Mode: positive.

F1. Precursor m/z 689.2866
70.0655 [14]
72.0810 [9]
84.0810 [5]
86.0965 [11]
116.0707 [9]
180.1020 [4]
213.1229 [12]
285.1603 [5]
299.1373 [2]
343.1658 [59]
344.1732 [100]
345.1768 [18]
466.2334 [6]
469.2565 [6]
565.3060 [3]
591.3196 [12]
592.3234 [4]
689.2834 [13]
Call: Low-mass fragments fit 86.0965 C5H12N+, 72.0810 C4H10N+, 70.0655 C4H8N+. RT 167 s.

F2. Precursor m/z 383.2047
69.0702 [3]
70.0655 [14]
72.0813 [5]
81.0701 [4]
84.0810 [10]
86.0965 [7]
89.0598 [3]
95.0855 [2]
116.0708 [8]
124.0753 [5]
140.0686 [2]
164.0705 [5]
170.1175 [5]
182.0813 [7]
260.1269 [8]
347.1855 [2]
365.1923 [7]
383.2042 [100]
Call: Low-mass fragments fit 116.0708 C5H10NO2+, 84.0810 C5H10N+, 70.0655 C4H8N+. RT 167 s.

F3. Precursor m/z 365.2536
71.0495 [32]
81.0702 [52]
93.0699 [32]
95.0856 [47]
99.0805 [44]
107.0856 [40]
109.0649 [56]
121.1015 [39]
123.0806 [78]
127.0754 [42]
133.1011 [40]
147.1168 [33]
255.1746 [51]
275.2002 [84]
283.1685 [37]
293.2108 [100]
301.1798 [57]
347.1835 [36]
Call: Low-mass fragments fit 123.0806 C8H11O+, 95.0856 C7H11+, 81.0702 C6H9+. RT 167 s.

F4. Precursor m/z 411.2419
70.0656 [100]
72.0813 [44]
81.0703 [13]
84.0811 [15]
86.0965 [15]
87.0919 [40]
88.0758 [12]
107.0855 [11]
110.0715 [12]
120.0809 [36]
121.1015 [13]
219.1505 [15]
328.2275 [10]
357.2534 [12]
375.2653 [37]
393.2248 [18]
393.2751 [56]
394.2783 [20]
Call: Neutral losses: HCl to 375.2653. Low-mass fragments fit 87.0919 C4H11N2+, 72.0813 C4H10N+, 70.0656 C4H8N+. RT 168 s.

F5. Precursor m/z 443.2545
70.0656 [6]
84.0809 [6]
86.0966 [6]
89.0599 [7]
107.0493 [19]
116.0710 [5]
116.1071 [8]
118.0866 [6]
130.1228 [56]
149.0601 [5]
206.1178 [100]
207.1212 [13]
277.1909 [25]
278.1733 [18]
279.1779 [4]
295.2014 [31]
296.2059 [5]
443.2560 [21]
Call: Main product ions: 295.2014 C16H27N2O3+, 277.1909 C16H25N2O2+, 206.1178 C12H16NO2+, 130.1228 C7H16NO+, 116.1071 C6H14NO+, 107.0493 C7H7O+. C25H35N2O5+; most likely C25H34N2O5 as [M+H]+. No structure assigned. Confidence 0.80. RT 169 s.
Ranked candidates for C25H34N2O5 [M+H]+: O=C(CCc1ccc(O)cc1)NCCCN(CCCCO)C(=O)CCc1ccc(O)cc1 (in silico) (18%); none of these (82%)

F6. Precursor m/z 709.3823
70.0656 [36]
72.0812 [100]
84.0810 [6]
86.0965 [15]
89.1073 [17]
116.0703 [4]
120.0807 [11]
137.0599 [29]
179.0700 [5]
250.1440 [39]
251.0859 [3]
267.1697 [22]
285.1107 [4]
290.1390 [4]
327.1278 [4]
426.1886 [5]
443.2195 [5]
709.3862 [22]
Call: Low-mass fragments fit 89.1073 C4H13N2+, 72.0812 C4H10N+, 70.0656 C4H8N+. RT 169 s.

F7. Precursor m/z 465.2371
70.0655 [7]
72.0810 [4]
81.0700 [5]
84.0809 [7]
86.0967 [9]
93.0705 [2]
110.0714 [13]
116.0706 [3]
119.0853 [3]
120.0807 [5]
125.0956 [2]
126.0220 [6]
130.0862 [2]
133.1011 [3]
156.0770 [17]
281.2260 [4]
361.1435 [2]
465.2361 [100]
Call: C25H34N2NaO5+; most likely C25H34N2O5 as [M+Na]+. No structure assigned. This ion alone may not settle the call. Confidence 0.74. RT 169 s.

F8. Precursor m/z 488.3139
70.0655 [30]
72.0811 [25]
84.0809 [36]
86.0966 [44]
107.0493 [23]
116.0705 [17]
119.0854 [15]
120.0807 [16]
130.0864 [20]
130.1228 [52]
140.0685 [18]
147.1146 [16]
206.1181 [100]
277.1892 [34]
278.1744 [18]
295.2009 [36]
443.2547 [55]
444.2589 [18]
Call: Neutral losses: C2H7N to 443.2547. Low-mass fragments fit 130.1228 C7H16NO+, 86.0966 C5H12N+, 84.0809 C5H10N+. RT 169 s.

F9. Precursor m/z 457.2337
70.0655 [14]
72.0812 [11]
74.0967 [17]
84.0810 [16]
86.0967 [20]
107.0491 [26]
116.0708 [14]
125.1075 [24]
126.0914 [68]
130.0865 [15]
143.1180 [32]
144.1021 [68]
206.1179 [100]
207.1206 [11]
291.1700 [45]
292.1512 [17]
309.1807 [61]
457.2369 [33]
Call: Fragments: 309.1807 C16H25N2O4+, 206.1179 C12H16NO2+, 144.1021 C7H14NO2+, 126.0914 C7H12NO+. Tentative composition C25H33N2O6+. Confidence 0.50. RT 170 s.
Ranked candidates for C25H32N2O6 [M+H]+: O=C(O)CCCN(CCCNC(=O)CCc1ccc(O)cc1)C(=O)CCc1ccc(O)cc1 (in silico) (12%); none of these (88%)

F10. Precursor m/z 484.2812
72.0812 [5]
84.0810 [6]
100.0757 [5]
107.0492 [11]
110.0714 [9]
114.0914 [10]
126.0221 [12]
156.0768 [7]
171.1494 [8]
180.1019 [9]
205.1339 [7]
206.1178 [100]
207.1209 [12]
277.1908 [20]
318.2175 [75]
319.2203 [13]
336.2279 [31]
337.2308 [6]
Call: Peaks explained: 336.2279 C18H30N3O3+, 318.2175 C18H28N3O2+, 277.1908 C16H25N2O2+, 206.1178 C12H16NO2+. Tentatively CC(=O)NCCCCN(CCCNC(=O)CCc1ccc(O)cc1)C(=O)CCc1ccc(O)cc1 (C27H37N3O5, [M+H]+). Confidence 0.64. RT 170 s.
Ranked candidates for C27H37N3O5 [M+H]+: CC(=O)NCCCCN(CCCNC(=O)CCc1ccc(O)cc1)C(=O)CCc1ccc(O)cc1 (64%); none of these (36%)

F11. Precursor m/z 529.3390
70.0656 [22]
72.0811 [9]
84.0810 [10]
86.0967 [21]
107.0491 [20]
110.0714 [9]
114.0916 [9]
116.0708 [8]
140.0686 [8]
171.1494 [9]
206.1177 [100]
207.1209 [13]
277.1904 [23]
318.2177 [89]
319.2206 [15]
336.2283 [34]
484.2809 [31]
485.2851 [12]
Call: Neutral losses: C2H7N to 484.2809. Low-mass fragments fit 86.0967 C5H12N+, 84.0810 C5H10N+, 70.0656 C4H8N+. Tentative formulas, best first: C29H45N4O5+ (score 0.09, explains 92%). RT 171 s.

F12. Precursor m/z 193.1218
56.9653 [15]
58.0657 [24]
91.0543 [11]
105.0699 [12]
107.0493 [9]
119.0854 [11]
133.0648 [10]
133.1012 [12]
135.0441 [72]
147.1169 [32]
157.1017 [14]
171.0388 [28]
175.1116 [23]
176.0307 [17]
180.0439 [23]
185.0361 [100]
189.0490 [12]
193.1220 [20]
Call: Neutral losses: H2O to 175.1116, 2 H2O to 157.1017, CH2O2 to 147.1169. Fragment formulas: 175.1116 C12H15O+, 157.1017 C12H13+, 147.1169 C11H15+, 135.0441 C8H7O2+. Ion formula C12H17O2+; adduct and structure open. Much of the strong signal is not assigned to this ion. RT 171 s.

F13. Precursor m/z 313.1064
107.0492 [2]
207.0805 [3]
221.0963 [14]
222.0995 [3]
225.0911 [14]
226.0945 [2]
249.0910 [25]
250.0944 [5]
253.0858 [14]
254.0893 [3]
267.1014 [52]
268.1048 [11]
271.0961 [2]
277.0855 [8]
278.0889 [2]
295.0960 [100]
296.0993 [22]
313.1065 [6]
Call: Neutral losses: H2O to 295.0960, CH2O2 to 267.1014, C2H4O2 to 253.0858, CH2O2 + H2O to 249.0910. Fragments: 295.0960 C18H15O4+, 267.1014 C17H15O3+, 249.0910 C17H13O2+, 221.0963 C16H13O+. C18H17O5+; most likely C18H16O5 as [M+H]+. No structure assigned. Confidence 0.90. RT 172 s.

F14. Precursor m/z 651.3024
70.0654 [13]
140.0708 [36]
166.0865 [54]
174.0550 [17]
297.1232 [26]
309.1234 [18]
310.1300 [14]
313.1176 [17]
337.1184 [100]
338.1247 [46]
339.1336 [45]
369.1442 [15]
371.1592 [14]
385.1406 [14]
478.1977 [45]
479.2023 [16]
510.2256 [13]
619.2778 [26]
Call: Neutral losses: CH4O to 619.2778. C34H43N4O9+; most likely C34H42N4O9 as [M+H]+. No structure assigned. Confidence 0.88. RT 173 s.

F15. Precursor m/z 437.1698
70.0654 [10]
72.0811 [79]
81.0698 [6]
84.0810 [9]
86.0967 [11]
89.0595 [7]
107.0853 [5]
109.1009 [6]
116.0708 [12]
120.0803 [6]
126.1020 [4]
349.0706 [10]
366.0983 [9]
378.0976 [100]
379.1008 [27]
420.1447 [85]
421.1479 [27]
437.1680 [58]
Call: Neutral losses: NH3 to 420.1447, C3H9N to 378.0976. Low-mass fragments fit 116.0708 C5H10NO2+, 86.0967 C5H12N+, 72.0811 C4H10N+. Tentative formulas, best first: C24H25N2O6+ (score 0.47, explains 84%); C16H29N4O8S+ (score 0.46, explains 87%). RT 173 s.

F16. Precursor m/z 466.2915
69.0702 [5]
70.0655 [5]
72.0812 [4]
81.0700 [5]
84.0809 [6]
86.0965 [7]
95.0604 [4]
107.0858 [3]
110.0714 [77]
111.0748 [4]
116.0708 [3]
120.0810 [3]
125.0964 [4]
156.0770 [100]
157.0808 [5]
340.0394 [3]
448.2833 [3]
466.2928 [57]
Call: Fragments: 156.0770 C6H10N3O2+, 110.0714 C5H8N3+. Tentative composition C24H40N3O6+. Confidence 0.64. RT 174 s.

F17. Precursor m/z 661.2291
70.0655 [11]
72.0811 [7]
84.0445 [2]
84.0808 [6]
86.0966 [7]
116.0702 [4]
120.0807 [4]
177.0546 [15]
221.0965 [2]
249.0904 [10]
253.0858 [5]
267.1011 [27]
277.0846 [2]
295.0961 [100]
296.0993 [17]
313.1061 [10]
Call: Low-mass fragments fit 86.0966 C5H12N+, 72.0811 C4H10N+, 70.0655 C4H8N+. RT 174 s.

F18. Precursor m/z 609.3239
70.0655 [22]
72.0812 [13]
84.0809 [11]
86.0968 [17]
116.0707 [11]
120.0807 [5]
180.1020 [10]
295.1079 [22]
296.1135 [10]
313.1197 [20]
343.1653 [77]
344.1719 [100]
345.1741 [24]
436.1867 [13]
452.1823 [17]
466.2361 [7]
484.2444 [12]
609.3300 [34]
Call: Low-mass fragments fit 86.0968 C5H12N+, 72.0812 C4H10N+, 70.0655 C4H8N+. RT 174 s.

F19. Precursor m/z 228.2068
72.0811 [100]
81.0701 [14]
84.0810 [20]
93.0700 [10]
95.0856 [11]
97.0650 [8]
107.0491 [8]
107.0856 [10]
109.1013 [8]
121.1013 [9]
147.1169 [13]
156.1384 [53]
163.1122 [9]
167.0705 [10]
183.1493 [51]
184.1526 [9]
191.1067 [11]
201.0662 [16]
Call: Neutral losses: C2H7N to 183.1493. Ion formula C12H26N3O+; adduct and structure open. A better scan would help confirm this. Confidence 0.94. RT 175 s.

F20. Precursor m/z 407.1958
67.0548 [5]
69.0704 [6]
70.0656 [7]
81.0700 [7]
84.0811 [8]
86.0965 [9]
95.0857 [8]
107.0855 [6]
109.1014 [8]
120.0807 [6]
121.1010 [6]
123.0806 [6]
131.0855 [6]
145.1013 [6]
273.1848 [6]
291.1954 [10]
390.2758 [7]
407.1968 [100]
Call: Tentative composition C22H28N2NaO4+. This ion alone may not settle the call. Confidence 0.60. RT 175 s.

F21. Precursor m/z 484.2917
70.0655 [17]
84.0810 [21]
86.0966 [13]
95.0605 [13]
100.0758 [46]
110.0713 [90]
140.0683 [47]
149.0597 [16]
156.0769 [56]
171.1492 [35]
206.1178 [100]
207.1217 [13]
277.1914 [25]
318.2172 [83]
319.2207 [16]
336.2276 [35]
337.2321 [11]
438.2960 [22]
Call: Low-mass fragments fit 86.0966 C5H12N+, 84.0810 C5H10N+, 70.0655 C4H8N+. RT 175 s.

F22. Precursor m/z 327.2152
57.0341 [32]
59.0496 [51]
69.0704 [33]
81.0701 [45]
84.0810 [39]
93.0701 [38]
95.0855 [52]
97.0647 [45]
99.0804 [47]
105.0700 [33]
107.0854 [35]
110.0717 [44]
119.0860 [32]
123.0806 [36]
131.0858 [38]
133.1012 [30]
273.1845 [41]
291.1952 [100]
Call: Neutral losses: 2 H2O to 291.1952, 3 H2O to 273.1845. Low-mass fragments fit 95.0855 C7H11+, 81.0701 C6H9+, 59.0496 C3H7O+. RT 176 s.

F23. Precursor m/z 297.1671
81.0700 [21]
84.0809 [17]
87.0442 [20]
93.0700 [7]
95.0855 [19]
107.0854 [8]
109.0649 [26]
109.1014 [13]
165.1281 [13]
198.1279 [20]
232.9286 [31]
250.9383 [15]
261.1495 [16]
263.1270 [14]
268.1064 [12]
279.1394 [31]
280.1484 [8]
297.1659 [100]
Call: Low-mass fragments fit 95.0855 C7H11+, 87.0442 C4H7O2+, 81.0700 C6H9+. RT 176 s.

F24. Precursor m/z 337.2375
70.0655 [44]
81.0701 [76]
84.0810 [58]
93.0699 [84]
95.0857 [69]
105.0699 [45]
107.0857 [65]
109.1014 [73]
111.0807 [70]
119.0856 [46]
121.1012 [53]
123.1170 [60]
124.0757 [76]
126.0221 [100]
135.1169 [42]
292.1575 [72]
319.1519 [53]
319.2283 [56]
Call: Neutral losses: H2O to 319.2283. Low-mass fragments fit 109.1014 C8H13+, 93.0699 C7H9+, 81.0701 C6H9+. RT 176 s.

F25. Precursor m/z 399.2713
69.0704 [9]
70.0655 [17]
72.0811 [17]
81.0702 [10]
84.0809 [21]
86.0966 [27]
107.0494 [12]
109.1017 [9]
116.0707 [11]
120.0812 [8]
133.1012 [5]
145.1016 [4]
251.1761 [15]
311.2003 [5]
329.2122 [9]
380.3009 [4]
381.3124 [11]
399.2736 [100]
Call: Low-mass fragments fit 86.0966 C5H12N+, 84.0809 C5H10N+, 72.0811 C4H10N+. RT 177 s.

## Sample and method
Organism: Mus musculus
Mass spectrometer: Q Exactive
Study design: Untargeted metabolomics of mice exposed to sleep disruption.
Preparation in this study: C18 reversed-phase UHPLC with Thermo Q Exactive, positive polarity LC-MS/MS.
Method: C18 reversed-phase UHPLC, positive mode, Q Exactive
Treatment: sleep disruption (group not specified)
Strain: C57BL/6N
Study: ONR MouseStudy
